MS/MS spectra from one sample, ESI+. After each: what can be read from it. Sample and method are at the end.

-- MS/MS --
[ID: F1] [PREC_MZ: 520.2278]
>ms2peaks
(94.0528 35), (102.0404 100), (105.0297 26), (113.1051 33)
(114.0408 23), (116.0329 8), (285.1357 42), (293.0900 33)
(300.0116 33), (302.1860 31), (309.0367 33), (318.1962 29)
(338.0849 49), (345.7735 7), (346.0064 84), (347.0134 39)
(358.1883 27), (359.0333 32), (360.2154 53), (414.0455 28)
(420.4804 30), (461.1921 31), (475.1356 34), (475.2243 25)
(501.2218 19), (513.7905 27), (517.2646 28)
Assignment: Fragments with one fitting formula: 116.0329 C4H6NO3+. Formula: undetermined. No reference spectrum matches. Retention 2.1 min.

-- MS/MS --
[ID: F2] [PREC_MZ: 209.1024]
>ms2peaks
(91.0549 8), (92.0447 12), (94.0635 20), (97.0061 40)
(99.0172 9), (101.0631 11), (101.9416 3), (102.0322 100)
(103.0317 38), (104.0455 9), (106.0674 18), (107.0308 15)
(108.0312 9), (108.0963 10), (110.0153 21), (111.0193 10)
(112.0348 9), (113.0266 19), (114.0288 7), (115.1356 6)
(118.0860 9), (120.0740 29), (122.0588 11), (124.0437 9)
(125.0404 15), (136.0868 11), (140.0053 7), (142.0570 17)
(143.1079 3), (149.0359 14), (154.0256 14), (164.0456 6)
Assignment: Fragments with one fitting formula: 118.0860 C5H12NO2+, 99.0172 C3H3N2O2+. Formula: undetermined. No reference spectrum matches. Retention 1.7 min.

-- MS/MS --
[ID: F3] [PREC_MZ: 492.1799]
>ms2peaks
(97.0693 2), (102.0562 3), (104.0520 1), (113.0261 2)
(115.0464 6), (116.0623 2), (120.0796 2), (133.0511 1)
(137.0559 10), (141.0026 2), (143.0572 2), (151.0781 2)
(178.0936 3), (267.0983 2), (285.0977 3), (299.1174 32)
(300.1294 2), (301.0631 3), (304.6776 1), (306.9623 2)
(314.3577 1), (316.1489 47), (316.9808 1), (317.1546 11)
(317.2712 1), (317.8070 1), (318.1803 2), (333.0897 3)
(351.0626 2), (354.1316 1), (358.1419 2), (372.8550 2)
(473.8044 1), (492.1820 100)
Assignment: Losses from the precursor: C6H8O6 to 316.1489. Fragments with one fitting formula: 102.0562 C4H8NO2+. Formula: undetermined. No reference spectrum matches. Retention 2.8 min.

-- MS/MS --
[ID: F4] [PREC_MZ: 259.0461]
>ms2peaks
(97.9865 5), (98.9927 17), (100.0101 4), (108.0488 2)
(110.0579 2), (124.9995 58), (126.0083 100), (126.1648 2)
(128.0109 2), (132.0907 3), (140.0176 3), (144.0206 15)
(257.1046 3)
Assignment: Assigned ions: 144.0206 C4H6N3OS+, 97.9865 C3NO3+. Likely formula C8H10N4O4S ([M+H]+, ion C8H11N4O4S+). Retention 1.2 min.
Chance of each structure for C8H10N4O4S [M+H]+: CON=C(C(=O)NCC(=O)O)c1csc(N)n1 (in silico) 19%; not listed 81%

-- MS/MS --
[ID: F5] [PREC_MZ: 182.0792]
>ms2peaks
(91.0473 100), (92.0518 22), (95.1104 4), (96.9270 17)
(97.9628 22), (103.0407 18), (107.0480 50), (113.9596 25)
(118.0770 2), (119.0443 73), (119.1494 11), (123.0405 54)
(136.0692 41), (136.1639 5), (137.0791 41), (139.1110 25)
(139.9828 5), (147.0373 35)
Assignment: Losses from the precursor: C2H5NO2 to 107.0480. Ion formula probably C9H12NO3+. Some main peaks are unassigned, so the spectrum may be mixed. Retention 1.1 min.

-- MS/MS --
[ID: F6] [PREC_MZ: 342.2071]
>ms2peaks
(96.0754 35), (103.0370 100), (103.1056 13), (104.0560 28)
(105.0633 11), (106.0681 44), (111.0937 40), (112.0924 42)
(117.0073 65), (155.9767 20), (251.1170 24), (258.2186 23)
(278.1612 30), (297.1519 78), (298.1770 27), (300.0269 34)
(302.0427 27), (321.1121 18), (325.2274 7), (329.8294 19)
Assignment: Losses from the precursor: C2H7N to 297.1519. Fragments with one fitting formula: 103.0370 C4H7O3+. Formula: undetermined. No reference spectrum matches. Retention 3.1 min.

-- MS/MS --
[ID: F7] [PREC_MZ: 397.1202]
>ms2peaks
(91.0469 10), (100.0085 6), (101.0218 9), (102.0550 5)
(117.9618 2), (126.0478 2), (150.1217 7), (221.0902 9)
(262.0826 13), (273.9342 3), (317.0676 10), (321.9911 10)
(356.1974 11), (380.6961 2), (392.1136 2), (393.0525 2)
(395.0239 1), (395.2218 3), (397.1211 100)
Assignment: Losses from the precursor: C6H8O6 to 221.0902. Fragments with one fitting formula: 150.1217 C5H16N3O2+, 102.0550 C4H8NO2+. Formula: undetermined. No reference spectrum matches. Retention 3.0 min.

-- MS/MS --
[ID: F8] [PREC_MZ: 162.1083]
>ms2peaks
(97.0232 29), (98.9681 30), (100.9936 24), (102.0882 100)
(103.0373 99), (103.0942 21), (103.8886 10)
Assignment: Losses from the precursor: C2H4O2 to 102.0882. Formula: undetermined. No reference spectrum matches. Retention 0.8 min.

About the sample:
Organism: Homo sapiens
Acquired on: micrOTOF-Q II
Clinical group: COVID-19 (SARS-CoV-2), hospitalized
Extract: acetonitrile-methanol (1:1)
Method: reverse phase C18, ESI positive, micrOTOF-Q II
Material: blood
Data set: Randomized clinical trial for the treatment of moderate to severe cases of the disease caused by the new coronavirus-2019 with chloroquine and placebo versus chloroquine and colchicine
Accession: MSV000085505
